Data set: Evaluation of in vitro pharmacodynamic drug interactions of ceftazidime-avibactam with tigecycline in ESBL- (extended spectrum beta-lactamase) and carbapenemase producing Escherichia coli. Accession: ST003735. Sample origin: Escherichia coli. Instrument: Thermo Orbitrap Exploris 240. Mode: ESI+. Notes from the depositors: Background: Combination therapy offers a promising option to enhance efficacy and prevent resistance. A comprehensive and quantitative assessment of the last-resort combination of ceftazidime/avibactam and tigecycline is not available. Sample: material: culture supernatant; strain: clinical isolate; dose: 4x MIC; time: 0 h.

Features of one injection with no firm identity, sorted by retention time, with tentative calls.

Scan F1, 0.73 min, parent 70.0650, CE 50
	41.0385	1 (C3H5+ loss of CH3N)
	43.0541	1 (C3H7+ loss of HCN)
	68.0493	1
	70.0650	100 (C4H8N+ precursor)
ID: The ion is C4H8N+. Possibly formed in the source.

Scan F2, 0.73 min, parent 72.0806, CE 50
	55.0541	100 (C4H7+ loss of NH3)
	57.0571	13
	72.0807	98 (C4H10N+ precursor)
ID: The ion is C4H10N+. Possibly formed in the source.

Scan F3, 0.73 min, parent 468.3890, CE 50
	55.0542	12 (C4H7+)
	57.0698	88 (C4H9+)
	67.0544	14 (C5H7+)
	71.0852	56 (C5H11+)
	83.0857	12 (C6H11+)
	85.1011	15 (C6H13+)
	89.0597	100
	133.0864	24
	164.0711	14
	437.1016	12
ID: Tentatively Hexaethylene glycol monododecyl ether, CCCCCCCCCCCCOCCOCCOCCOCCOCCOCCO or a related isomer (C24H50O7, [M+NH4]+). Class: Organooxygen compounds.
Possible structures for C24H50O7 [M+NH4]+ (probability): 0.52 Hexaethylene glycol monododecyl ether, CCCCCCCCCCCCOCCOCCOCCOCCOCCOCCO; 0.48 none of these

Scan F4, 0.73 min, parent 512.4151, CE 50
	57.0699	39 (C4H9+)
	71.0854	22 (C5H11+)
	85.1005	13 (C6H13+)
	88.8710	9
	89.0595	100 (C4H9O2+)
	91.8721	11
	133.0860	25 (C6H13O3+)
	212.9839	9
	502.2397	11
ID: Tentatively Dodecylheptaglycol, CCCCCCCCCCCCOCCOCCOCCOCCOCCOCCOCCO or a related isomer (C26H54O8, [M+NH4]+). Class: Organooxygen compounds.
Possible structures for C26H54O8 [M+NH4]+ (probability): 0.50 Dodecylheptaglycol, CCCCCCCCCCCCOCCOCCOCCOCCOCCOCCOCCO; 0.50 none of these

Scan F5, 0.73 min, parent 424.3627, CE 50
	57.0700	44 (C4H9+)
	71.0852	38 (C5H11+)
	89.0597	100
	133.0854	32
	303.0198	19
ID: Tentatively Laureth-5, CCCCCCCCCCCCOCCOCCOCCOCCOCCO or a related isomer (C22H46O6, [M+NH4]+). Class: Organooxygen compounds.
Possible structures for C22H46O6 [M+NH4]+ (probability): 0.59 Laureth-5, CCCCCCCCCCCCOCCOCCOCCOCCOCCO; 0.07 CCCCCCCCOCCOCCOCCOCCOCCOCCCC; 0.34 none of these

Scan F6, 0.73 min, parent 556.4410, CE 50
	59.0492	13 (C3H7O+)
	71.0855	23 (C5H11+)
	76.9093	8
	85.1010	10 (C6H13+)
	89.0596	100 (C4H9O2+)
	133.0862	27 (C6H13O3+)
	139.9666	10
ID: Likely Octaethylene glycol monododecyl ether, CCCCCCCCCCCCOCCOCCOCCOCCOCCOCCOCCOCCO or a close isomer (C28H58O9, [M+NH4]+). Class: Organooxygen compounds.
Possible structures for C28H58O9 [M+NH4]+ (probability): 0.71 Octaethylene glycol monododecyl ether, CCCCCCCCCCCCOCCOCCOCCOCCOCCOCCOCCOCCO; 0.29 none of these

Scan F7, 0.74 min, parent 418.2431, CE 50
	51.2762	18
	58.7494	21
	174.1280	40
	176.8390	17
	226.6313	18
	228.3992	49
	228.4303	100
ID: Best ion formula, uncertain: C20H36NO8+. A better scan would help confirm this. Much of the strong signal is not assigned to this ion.

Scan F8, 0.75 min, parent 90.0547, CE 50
	42.5743	4
	44.0494	100 (C2H6N+ loss of CH2O2)
	52.8179	3
	57.5677	4
	72.0811	4
ID: [M+H]+ of C3H7NO2; best candidate, uncertain: Alanine, CC(N)C(=O)O.
Possible structures for C3H7NO2 [M+H]+ (probability): 0.51 Alanine, CC(N)C(=O)O; 0.13 Sarcosine, CNCC(=O)O; 0.36 none of these

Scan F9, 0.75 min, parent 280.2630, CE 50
	55.0540	97 (C4H7+)
	57.0698	43 (C4H9+)
	67.0541	88 (C5H7+)
	69.0698	96 (C5H9+)
	79.0541	25 (C6H7+)
	81.0697	100 (C6H9+ loss of C12H25NO)
	83.0853	51 (C6H11+ loss of C12H23NO)
	91.0545	31 (C7H7+ loss of C11H27NO)
	95.0855	93 (C7H11+ loss of C11H23NO)
	109.1012	32 (C8H13+ loss of C10H21NO)
ID: Tentatively the lipid FA 18:2 amide (C18H33NO, [M+H]+).

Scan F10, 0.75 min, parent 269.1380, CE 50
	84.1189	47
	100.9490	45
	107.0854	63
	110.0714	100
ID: The ion is C14H21O5+. A better scan would help confirm this.

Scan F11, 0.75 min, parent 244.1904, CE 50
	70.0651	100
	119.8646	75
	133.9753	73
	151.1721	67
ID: The ion is C13H26NO3+. Much of the strong signal is not assigned to this ion.

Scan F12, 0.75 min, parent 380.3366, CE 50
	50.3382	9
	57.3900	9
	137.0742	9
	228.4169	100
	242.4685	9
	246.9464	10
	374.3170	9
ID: Best ion formula, uncertain: C20H46NO5+. A better scan would help confirm this. Much of the strong signal is not assigned to this ion.

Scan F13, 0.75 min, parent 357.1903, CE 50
	107.0859	24 (C8H11+)
	121.1009	43 (C9H13+)
	142.0204	23
	159.1173	23 (C12H15+ loss of C6H14O7)
	177.1275	100 (C12H17O+ loss of C6H12O6)
	198.1848	26
	205.1220	62 (C13H17O2+ loss of C5H12O5)
	287.0056	21
ID: Best ion formula, uncertain: C18H29O7+.
Possible structures for C18H30O8 [M+H-H2O]+ (probability): 0.14 CC1(O)CCC2C1C=CC(O)CC2(C)OC1OC(CO)C(O)C(O)C1O; 0.86 none of these

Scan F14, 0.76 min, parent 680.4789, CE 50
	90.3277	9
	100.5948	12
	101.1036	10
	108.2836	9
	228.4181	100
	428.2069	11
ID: Best ion formula, uncertain: C42H67NO4P+. A better scan would help confirm this. Much of the strong signal is not assigned to this ion.

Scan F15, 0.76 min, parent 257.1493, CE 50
	62.5206	9
	67.1195	10
	70.0651	29 (C4H8N+ loss of C8H13NO4)
	82.8597	8
	98.0600	60 (C5H8NO+ loss of C7H13NO3)
	98.0963	100 (C6H12N+ loss of C6H9NO4)
	104.4884	8
	228.4105	60
ID: The ion is C12H21N2O4+.

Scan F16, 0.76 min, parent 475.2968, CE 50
	57.0698	35 (C4H9+)
	60.9192	6
	70.0438	6
	251.0463	100 (C12H12O4P+)
	307.1088	53 (C16H20O4P+ loss of C12H24)
	363.1715	30 (C20H28O4P+ loss of C8H16)
ID: [M+H]+ of C28H43O4P; best candidate, uncertain: bis(2,4-ditert-butylphenyl) hydrogen phosphate, CC(C)(C)c1ccc(OP(=O)(O)Oc2ccc(C(C)(C)C)cc2C(C)(C)C)c(C(C)(C)C)c1. Class: Organic phosphoric acids and derivatives.
Possible structures for C28H43O4P [M+H]+ (probability): 0.55 bis(2,4-ditert-butylphenyl) hydrogen phosphate, CC(C)(C)c1ccc(OP(=O)(O)Oc2ccc(C(C)(C)C)cc2C(C)(C)C)c(C(C)(C)C)c1; 0.45 none of these

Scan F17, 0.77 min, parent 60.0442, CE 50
	42.0338	3 (C2H4N+ loss of H2O)
	43.0177	51 (C2H3O+ loss of NH3)
	60.0443	100 (C2H6NO+ precursor)
ID: The ion is C2H6NO+.

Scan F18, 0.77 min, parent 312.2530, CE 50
	50.0710	62
	57.0698	66 (C4H9+)
	67.0541	100 (C5H7+)
	95.0492	64 (C6H7O+)
	107.0848	62 (C8H11+)
	165.1297	64
	220.0923	74
ID: Best ion formula, uncertain: C18H34NO3+.

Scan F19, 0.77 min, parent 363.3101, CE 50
	57.0697	100 (C4H9+)
	71.0854	24 (C5H11+)
	85.1013	23 (C6H13+)
	89.0596	80
	92.9984	22
	344.7746	21
ID: Likely 3,6,9,12-Tetraoxatetracosan-1-ol, CCCCCCCCCCCCOCCOCCOCCOCCO or a close isomer (C20H42O5, [M+H]+). Class: Organooxygen compounds.
Possible structures for C20H42O5 [M+H]+ (probability): 0.86 3,6,9,12-Tetraoxatetracosan-1-ol, CCCCCCCCCCCCOCCOCCOCCOCCO; 0.14 none of these

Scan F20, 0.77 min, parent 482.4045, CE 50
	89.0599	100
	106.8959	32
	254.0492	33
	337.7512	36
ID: The ion is C25H56NO7+. A better scan would help confirm this. Much of the strong signal is not assigned to this ion.

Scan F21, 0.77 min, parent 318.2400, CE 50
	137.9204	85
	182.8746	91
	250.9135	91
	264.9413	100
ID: The ion is C18H33NNaO2+. This ion alone may not settle the call. Much of the strong signal is not assigned to this ion.

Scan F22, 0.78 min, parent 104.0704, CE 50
	54.0757	5
	56.0494	100 (C3H6N+ loss of CH4O2)
	58.0651	9 (C3H8N+ loss of CH2O2)
	61.0105	79
	74.0600	7 (C3H8NO+ loss of CH2O)
	86.9060	5
	104.0707	6 (C4H10NO2+ precursor)
ID: Likely formula C4H9NO2 ([M+H]+, ion C4H10NO2+).
Possible structures for C4H9NO2 [M+H]+ (probability): 0.11 (3-aminooxetan-3-yl)methanol, NC1(CO)COC1; 0.89 none of these

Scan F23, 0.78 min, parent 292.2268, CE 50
	55.0541	60 (C4H7+)
	57.0699	80 (C4H9+)
	67.0542	100 (C5H7+)
	79.0542	93 (C6H7+)
	81.0698	86 (C6H9+)
	93.0695	64 (C7H9+ loss of C11H21NO2)
	95.0489	70 (C6H7O+ loss of C12H23NO)
	98.0966	77 (C6H12N+ loss of C12H18O2)
	137.0717	88
	149.0961	63 (C10H13O+ loss of C8H17NO)
ID: Best ion formula, uncertain: C18H30NO2+.

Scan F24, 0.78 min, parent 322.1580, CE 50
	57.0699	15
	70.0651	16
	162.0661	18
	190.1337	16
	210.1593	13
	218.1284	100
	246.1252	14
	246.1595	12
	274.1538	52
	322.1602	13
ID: Losses from the precursor: CH4S to 274.1538. Small ions: 70.0651 C4H8N+, 57.0699 C4H9+. Commonly read as 70.0651 (proline immonium), though other structures fit.

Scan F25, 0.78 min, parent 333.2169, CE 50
	58.0651	44 (C3H8N+)
	72.0805	13 (C4H10N+)
	91.0541	100 (C7H7+)
	92.0574	39
	105.0698	18 (C8H9+)
	140.1434	14 (C9H18N+ loss of C10H11NO3)
	174.1273	30 (C12H16N+ loss of C7H13NO3)
	188.1438	19 (C13H18N+ loss of C6H11NO3)
	234.1489	21 (C14H20NO2+ loss of C5H9NO)
	241.2710	18
ID: Best ion formula, uncertain: C19H29N2O3+.

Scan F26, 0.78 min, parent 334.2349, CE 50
	55.0108	18
	57.0267	20
	58.0651	36 (C3H8N+)
	84.0807	19 (C5H10N+)
	91.0542	48 (C7H7+)
	92.0576	46
	92.1099	19
	140.1424	30 (C9H18N+ loss of C9H15NaO3)
	281.1882	22
	334.2351	100 (C18H33NNaO3+ precursor)
ID: Best ion formula, uncertain: C18H33NNaO3+. This ion alone may not settle the call. The spectrum may be mixed.

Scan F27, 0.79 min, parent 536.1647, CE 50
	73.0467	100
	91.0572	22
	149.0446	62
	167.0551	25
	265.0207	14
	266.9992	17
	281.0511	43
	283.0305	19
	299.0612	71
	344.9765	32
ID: Small ions: 149.0446 C5H9O5+.

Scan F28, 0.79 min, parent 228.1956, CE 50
	55.0540	73 (C4H7+ loss of C9H19NO2)
	59.0492	35 (C3H7O+ loss of C10H19NO)
	67.0540	72 (C5H7+ loss of C8H19NO2)
	72.0805	40 (C4H10N+ loss of C9H16O2)
	81.0698	82 (C6H9+ loss of C7H17NO2)
	86.0965	70 (C5H12N+ loss of C8H14O2)
	87.0995	44
	95.0855	100 (C7H11+ loss of C6H15NO2)
	109.1014	34 (C8H13+ loss of C5H13NO2)
	211.1441	42
ID: Likely formula C13H25NO2 ([M+H]+, ion C13H26NO2+).
Possible structures for C13H25NO2 [M+H]+ (probability): 0.29 13-aminotridec-8-enoic acid, NCCCCC=CCCCCCCC(=O)O; 0.04 2-aminotridec-12-enoic acid, C=CCCCCCCCCCC(N)C(=O)O; 0.03 12-oxotridecanamide, CC(=O)CCCCCCCCCCC(N)=O; 0.64 none of these

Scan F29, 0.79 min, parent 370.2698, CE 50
	55.0541	3
	56.0494	6 (C3H6N+)
	69.0697	20 (C5H9+)
	70.0650	4 (C4H8N+)
	86.0964	5 (C5H12N+)
	98.0963	36 (C6H12N+)
	112.1119	100 (C7H14N+)
	126.1276	3
	211.1802	7 (C12H23N2O+ loss of C7H13NO3)
	225.1957	14 (C13H25N2O+ loss of C6H11NO3)
ID: Likely formula C19H35N3O4 ([M+H]+, ion C19H36N3O4+).

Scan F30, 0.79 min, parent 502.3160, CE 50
	70.0650	60 (C4H8N+)
	76.9501	32
	88.9328	33
	95.9842	31 (C4O3+•)
	116.0707	100 (C5H10NO2+)
	308.7494	32
	406.6727	29
ID: Best ion formula, uncertain: C29H44NO6+. A better scan would help confirm this.

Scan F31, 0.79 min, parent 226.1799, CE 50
	55.0541	35 (C4H7+ loss of C9H17NO2)
	67.0540	21 (C5H7+ loss of C8H17NO2)
	69.0699	44 (C5H9+ loss of C8H15NO2)
	70.0651	56 (C4H8N+ loss of C9H16O2)
	81.0698	51 (C6H9+ loss of C7H15NO2)
	83.0854	30 (C6H11+ loss of C7H13NO2)
	84.0807	51 (C5H10N+ loss of C8H14O2)
	95.0856	22 (C7H11+ loss of C6H13NO2)
	125.0712	52
	209.1287	100
ID: Best ion formula, uncertain: C13H24NO2+.

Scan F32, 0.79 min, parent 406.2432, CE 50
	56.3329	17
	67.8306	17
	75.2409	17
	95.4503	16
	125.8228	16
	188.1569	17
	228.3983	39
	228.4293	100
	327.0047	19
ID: Best ion formula, uncertain: C19H36NO8+. A better scan would help confirm this. Much of the strong signal is not assigned to this ion.

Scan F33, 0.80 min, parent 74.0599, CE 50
	55.0538	5
	56.0494	82 (C3H6N+ loss of H2O)
	57.0333	52 (C3H5O+ loss of NH3)
	74.0599	100 (C3H8NO+ precursor)
ID: Likely formula C3H7NO ([M+H]+, ion C3H8NO+).
Possible structures for C3H7NO [M+H]+ (probability): 0.39 Aminoacetone, CC(=O)CN; 0.09 Propanamide, CCC(N)=O; 0.03 2-aminoprop-2-en-1-ol, C=C(N)CO; 0.49 none of these

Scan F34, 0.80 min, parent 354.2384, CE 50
	69.0698	9 (C5H9+)
	82.0651	49 (C5H8N+)
	86.0965	5 (C5H12N+)
	110.0600	5 (C6H8NO+)
	127.0862	16 (C6H11N2O+)
	128.0704	6 (C6H10NO2+)
	139.0865	22 (C7H11N2O+)
	167.1547	11 (C10H19N2+ loss of C8H13NO4)
	177.1388	8 (C11H17N2+ loss of C7H15NO4)
	195.1491	100 (C11H19N2O+ loss of C7H13NO3)
ID: Likely formula C18H31N3O4 ([M+H]+, ion C18H32N3O4+). Class: Carboxylic acids and derivatives.
